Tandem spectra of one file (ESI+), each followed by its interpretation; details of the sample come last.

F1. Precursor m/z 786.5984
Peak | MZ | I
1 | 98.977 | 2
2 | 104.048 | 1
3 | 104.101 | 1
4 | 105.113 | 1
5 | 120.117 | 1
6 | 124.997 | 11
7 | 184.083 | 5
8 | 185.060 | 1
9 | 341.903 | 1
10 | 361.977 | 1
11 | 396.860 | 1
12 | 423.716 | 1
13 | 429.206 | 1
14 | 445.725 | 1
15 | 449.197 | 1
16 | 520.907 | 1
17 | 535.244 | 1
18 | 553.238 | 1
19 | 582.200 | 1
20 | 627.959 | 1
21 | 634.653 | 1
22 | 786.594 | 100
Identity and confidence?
Ion formula probably C44H85NO8P+. RT 14.6 min.

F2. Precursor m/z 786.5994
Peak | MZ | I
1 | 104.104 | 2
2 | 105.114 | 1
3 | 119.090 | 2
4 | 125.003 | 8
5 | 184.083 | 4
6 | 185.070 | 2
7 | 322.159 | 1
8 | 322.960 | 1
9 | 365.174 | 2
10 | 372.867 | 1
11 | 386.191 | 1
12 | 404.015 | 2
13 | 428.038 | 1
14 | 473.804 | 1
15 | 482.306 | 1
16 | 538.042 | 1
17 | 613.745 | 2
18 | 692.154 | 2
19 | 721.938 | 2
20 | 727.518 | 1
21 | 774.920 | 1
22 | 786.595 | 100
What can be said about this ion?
Ion formula probably C44H85NO8P+. RT 14.1 min.

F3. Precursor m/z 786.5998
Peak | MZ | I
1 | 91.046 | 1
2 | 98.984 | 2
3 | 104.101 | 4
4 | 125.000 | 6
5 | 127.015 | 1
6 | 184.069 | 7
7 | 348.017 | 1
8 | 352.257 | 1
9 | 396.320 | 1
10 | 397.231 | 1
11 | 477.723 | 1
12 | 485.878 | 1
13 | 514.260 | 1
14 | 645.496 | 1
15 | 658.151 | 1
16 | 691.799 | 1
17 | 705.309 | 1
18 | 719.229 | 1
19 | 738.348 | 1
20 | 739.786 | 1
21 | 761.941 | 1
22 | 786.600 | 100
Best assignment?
Ion formula probably C44H85NO8P+. RT 14.6 min.

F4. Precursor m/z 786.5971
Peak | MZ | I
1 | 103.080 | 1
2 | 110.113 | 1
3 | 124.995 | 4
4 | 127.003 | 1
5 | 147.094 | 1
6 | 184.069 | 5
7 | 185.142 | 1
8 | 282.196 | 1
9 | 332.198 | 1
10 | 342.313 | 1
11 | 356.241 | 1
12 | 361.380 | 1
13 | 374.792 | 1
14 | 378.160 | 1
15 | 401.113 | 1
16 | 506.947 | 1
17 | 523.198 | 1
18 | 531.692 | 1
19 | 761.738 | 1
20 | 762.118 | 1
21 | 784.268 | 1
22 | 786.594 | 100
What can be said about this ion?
Ion formula probably C44H85NO8P+. RT 14.2 min.

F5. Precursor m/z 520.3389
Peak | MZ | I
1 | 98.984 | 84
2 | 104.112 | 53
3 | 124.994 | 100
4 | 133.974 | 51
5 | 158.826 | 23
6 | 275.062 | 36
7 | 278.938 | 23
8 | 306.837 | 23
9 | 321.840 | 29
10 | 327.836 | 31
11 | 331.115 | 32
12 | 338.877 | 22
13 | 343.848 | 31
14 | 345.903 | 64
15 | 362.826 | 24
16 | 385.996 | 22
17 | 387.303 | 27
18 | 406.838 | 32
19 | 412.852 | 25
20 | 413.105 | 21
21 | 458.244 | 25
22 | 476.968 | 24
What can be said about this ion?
Ion formula probably C26H51NO7P+. RT 14.4 min.

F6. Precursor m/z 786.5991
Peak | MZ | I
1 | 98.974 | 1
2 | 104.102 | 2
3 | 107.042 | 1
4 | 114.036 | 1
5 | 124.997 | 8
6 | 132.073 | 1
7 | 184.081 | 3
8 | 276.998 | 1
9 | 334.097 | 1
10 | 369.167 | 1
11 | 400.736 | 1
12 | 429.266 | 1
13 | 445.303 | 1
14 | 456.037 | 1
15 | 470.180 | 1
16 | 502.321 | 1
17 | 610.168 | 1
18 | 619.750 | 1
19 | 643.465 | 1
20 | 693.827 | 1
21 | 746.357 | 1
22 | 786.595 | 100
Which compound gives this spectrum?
Ion formula probably C44H85NO8P+. RT 14.3 min.

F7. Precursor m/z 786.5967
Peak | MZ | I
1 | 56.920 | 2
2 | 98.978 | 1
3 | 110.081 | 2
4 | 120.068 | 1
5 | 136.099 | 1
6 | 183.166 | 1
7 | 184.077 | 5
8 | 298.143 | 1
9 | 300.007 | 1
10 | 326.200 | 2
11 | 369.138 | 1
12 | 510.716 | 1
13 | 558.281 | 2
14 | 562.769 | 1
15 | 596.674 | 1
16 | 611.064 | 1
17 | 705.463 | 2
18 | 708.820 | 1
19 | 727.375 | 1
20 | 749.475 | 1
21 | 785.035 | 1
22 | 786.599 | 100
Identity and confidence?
Ion formula probably C44H85NO8P+. RT 13.9 min.

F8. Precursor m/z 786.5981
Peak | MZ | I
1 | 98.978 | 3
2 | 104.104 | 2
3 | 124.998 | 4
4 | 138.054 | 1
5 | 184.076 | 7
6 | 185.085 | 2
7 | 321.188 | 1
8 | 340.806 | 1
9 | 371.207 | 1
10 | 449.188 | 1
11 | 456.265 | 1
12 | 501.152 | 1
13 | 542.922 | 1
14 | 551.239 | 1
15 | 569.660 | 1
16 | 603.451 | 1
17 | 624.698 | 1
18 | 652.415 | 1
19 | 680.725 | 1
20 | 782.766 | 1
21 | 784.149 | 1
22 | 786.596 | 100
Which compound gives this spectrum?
Ion formula probably C44H85NO8P+. RT 14.2 min.

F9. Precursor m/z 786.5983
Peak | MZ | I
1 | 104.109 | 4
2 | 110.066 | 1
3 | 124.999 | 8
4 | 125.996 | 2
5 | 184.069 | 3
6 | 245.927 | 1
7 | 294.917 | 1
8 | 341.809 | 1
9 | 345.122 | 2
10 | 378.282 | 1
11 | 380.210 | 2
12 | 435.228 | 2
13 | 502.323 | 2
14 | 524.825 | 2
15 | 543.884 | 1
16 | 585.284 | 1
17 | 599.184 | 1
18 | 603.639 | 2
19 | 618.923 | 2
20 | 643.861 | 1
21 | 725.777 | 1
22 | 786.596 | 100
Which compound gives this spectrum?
Ion formula probably C44H85NO8P+. RT 14.0 min.

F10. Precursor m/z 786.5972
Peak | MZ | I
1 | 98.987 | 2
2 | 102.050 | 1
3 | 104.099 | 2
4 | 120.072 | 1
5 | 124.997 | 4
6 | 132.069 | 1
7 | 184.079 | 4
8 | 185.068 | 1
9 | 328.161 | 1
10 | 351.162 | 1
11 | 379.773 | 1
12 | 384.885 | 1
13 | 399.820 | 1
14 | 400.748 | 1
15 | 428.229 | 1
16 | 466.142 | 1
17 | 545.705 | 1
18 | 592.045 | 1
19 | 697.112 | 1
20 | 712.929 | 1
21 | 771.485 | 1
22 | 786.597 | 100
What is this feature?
Ion formula probably C44H85NO8P+. RT 14.1 min.

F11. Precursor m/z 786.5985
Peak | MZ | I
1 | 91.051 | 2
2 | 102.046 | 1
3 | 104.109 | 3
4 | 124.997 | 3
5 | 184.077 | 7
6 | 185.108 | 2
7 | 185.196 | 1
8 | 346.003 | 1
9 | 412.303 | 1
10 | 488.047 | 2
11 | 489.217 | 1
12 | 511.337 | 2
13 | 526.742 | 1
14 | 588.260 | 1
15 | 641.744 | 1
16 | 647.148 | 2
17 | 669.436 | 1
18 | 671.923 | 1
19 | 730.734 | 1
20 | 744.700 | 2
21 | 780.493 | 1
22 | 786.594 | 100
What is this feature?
Ion formula probably C44H85NO8P+. RT 13.8 min.

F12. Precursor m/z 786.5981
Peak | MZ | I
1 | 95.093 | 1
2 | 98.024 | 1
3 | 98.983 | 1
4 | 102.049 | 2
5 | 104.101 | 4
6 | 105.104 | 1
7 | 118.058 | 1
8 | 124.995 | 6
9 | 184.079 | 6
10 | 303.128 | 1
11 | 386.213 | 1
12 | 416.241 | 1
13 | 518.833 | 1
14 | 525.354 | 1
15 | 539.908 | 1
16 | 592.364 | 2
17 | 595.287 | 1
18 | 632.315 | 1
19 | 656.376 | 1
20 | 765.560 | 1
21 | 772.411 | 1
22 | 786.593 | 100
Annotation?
Ion formula probably C44H85NO8P+. RT 14.0 min.

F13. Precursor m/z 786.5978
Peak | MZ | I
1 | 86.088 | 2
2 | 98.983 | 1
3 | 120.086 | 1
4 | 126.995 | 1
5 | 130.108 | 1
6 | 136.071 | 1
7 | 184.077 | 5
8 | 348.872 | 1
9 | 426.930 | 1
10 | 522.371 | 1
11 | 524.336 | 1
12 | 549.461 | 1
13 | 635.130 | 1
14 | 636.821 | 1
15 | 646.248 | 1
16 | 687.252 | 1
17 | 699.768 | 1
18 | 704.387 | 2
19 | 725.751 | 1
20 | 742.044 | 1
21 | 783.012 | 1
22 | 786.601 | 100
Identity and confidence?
Ion formula probably C44H85NO8P+. RT 14.0 min.

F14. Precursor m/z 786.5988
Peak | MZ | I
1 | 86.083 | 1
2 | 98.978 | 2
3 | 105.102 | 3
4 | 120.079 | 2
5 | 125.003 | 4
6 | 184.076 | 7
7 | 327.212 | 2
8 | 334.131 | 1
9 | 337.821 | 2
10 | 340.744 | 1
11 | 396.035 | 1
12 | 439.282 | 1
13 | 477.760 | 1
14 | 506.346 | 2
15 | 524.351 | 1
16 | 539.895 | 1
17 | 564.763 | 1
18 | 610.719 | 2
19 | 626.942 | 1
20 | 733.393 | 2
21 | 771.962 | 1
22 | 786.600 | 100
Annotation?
Ion formula probably C44H85NO8P+. RT 13.9 min.

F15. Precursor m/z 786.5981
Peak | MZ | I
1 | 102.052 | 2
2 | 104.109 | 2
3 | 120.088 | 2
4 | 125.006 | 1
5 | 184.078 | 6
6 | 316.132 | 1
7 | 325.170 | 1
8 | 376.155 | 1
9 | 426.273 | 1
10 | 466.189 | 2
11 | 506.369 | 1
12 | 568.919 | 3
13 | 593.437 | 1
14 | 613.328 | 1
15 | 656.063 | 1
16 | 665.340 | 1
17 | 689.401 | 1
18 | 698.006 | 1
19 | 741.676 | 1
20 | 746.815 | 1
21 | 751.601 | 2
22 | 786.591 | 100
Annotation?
Ion formula probably C44H85NO8P+. RT 14.0 min.

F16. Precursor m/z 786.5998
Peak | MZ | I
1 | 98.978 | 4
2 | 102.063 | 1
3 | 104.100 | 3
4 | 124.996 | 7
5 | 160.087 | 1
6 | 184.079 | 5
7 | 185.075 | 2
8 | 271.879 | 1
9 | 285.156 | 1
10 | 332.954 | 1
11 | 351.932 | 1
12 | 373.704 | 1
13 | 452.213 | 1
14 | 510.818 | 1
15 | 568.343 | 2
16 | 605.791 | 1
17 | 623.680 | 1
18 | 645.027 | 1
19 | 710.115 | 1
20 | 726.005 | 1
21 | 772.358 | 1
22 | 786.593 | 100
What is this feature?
Ion formula probably C44H85NO8P+. RT 14.3 min.

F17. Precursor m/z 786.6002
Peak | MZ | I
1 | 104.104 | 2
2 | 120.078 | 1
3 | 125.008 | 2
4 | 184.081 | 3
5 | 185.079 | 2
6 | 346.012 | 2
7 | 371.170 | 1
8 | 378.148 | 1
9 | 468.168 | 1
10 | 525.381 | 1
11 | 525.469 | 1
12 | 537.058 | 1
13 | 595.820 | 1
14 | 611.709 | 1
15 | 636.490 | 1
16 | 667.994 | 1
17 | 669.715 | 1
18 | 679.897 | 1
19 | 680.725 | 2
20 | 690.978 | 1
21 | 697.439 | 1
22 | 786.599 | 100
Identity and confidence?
Ion formula probably C44H85NO8P+. This scan alone may not settle the call. RT 14.4 min.

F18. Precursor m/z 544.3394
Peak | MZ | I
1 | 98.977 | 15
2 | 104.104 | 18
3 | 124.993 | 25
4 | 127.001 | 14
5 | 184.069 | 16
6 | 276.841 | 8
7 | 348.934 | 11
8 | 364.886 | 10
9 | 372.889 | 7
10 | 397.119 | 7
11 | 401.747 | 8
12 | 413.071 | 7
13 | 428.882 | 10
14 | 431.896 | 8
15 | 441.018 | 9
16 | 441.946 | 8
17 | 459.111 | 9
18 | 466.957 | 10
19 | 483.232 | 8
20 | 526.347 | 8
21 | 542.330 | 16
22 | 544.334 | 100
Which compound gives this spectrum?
The ion is C28H51NO7P+. This scan alone may not settle the call. RT 14.5 min.

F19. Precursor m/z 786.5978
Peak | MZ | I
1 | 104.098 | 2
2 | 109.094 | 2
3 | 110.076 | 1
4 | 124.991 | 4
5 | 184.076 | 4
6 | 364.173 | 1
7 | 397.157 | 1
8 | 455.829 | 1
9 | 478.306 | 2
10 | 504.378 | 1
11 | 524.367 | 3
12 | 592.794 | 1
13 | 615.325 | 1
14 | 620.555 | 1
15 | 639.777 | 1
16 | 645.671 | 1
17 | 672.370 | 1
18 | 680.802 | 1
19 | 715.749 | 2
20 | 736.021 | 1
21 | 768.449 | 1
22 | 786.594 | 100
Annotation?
Ion formula probably C44H85NO8P+. RT 14.1 min.

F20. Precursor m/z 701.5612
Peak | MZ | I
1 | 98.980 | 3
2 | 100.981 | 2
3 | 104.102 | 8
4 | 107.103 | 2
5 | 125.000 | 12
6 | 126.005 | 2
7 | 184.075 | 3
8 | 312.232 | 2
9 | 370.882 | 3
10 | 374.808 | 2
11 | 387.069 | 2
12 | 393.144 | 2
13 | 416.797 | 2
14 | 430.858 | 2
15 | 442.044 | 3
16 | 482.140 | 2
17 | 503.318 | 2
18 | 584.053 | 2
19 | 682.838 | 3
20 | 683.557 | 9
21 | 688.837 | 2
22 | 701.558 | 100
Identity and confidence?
Ion formula probably C39H78N2O6P+. This scan alone may not settle the call. RT 14.6 min.

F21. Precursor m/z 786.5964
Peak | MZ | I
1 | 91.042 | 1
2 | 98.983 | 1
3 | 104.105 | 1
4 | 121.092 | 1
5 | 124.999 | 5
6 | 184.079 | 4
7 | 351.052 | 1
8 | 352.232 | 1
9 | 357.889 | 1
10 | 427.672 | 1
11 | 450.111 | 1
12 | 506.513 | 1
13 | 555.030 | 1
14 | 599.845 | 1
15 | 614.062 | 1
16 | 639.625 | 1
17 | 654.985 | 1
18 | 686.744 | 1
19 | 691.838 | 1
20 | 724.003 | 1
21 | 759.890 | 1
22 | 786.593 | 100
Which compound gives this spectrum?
Ion formula probably C44H85NO8P+. RT 14.5 min.

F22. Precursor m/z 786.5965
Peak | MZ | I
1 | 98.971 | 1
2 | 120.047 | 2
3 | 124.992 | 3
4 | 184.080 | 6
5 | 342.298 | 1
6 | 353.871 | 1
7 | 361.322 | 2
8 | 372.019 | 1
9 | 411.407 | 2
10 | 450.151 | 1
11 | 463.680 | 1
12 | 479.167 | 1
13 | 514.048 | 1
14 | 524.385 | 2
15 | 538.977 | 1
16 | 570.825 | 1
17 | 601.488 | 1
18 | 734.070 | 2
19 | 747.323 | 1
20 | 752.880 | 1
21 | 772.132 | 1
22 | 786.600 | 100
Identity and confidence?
Ion formula probably C44H85NO8P+. This scan alone may not settle the call. RT 14.2 min.

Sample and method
Species: Homo sapiens
Mass spectrometer: micrOTOF-Q II
Study design: Hospitalized patients with moderate or severe COVID-19 were enrolled in a randomized trial of chloroquine plus placebo versus chloroquine plus colchicine. Blood samples were profiled by LC-MS metabolomics to describe the clinical profile and systemic inflammation.
Clinical group: COVID-19 (SARS-CoV-2), hospitalized
Extract: acetonitrile-methanol (1:1)
Method: reverse phase C18, ESI positive, micrOTOF-Q II
Material: blood
Title: Randomized clinical trial for the treatment of moderate to severe cases of the disease caused by the new coronavirus-2019 with chloroquine and placebo versus chloroquine and colchicine
